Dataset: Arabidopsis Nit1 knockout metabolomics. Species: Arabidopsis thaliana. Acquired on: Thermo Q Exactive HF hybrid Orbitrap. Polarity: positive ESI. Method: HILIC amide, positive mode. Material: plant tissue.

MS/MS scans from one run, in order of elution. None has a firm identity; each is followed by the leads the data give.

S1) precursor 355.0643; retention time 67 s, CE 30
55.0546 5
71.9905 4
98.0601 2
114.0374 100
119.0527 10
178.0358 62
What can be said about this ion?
The ion at 178.0358 would be the monomer if this is a proton-bound dimer. Low-mass fragments fit 55.0546 C4H7+. No confident formula. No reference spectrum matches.

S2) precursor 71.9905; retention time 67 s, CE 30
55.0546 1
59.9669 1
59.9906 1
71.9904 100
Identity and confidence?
The ion is C2H2NS+. May be an in-source fragment.

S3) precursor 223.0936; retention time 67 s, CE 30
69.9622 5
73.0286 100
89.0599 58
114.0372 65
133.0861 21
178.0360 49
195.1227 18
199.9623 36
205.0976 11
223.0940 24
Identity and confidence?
Losses from the precursor: C2H7N to 178.0360. Low-mass fragments fit 133.0861 C6H13O3+, 89.0599 C4H9O2+, 73.0286 C3H5O2+. Commonly read as 133.0861 (polyethylene glycol unit), 89.0599 (polyethylene glycol unit), though other structures fit. No confident formula. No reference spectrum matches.

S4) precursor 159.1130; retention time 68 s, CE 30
70.0289 5 C3H4NO+ loss of C4H11NO
72.0445 100 C3H6NO+ loss of C4H9NO
96.0526 6
97.0649 6 C6H9O+ loss of CH6N2O
106.0481 3
114.0551 44 C5H8NO2+ loss of C2H7N
141.0912 3
142.0041 5
159.1129 19 C7H15N2O2+ precursor
Best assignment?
Tentatively N,N-dimethylmorpholine-4-carboxamide, CN(C)C(=O)N1CCOCC1 (C7H14N2O2, [M+H]+). Class: Oxazinanes. Estimated probability 0.62.
Candidates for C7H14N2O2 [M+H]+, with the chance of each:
  N,N-dimethylmorpholine-4-carboxamide, CN(C)C(=O)N1CCOCC1: 0.62
  none of these: 0.38

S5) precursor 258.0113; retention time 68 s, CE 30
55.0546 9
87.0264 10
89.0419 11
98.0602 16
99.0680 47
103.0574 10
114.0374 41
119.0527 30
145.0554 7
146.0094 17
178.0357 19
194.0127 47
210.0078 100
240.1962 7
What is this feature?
Losses from the precursor: CH4S to 210.0078. Low-mass fragments fit 55.0546 C4H7+. No confident formula. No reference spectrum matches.

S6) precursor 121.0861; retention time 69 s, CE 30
59.0495 100 C3H7O+ loss of C2H6O2
62.9123 2
89.0598 8 C4H9O2+ loss of CH4O
93.0704 3
What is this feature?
Tentatively 2-(2-Methoxyethoxy)ethanol, COCCOCCO or a related isomer (C5H12O3, [M+H]+). Class: Organooxygen compounds. Estimated probability 0.51.
Candidates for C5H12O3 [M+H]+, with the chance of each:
  2-(2-Methoxyethoxy)ethanol, COCCOCCO: 0.47
  none of these: 0.53

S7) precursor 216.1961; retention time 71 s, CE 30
53.0390 12 C4H5+
57.0702 20 C4H9+
69.0701 14 C5H9+
81.0700 17 C6H9+
83.0856 34 C6H11+
95.0493 42 C6H7O+
97.1013 25 C7H13+
105.0449 18
107.0856 15 C8H11+
142.9961 100
160.0223 62
163.1482 67 C12H19+ loss of 2 H2O + NH3
181.1588 40 C12H21O+ loss of H2O + NH3
198.1854 20 C12H24NO+ loss of H2O
Best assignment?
Ion formula probably C12H26NO2+. Estimated probability 0.52.

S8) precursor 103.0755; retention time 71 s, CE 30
58.0653 5
59.0495 100 C3H7O+ loss of C2H4O
59.9911 4
61.0109 18
74.0968 6
75.0997 22
103.0755 8 C5H11O2+ precursor
Which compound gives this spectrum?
The ion is C5H11O2+. A better scan would help confirm this. Estimated probability 0.93.
Candidates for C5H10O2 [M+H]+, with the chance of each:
  2,4-Dimethyl-1,3-dioxolane, CC1COC(C)O1: 0.08
  Pivalic acid, CC(C)(C)C(=O)O: 0.03
  1,4-dioxepane, C1COCCOC1: 0.03
  none of these: 0.86
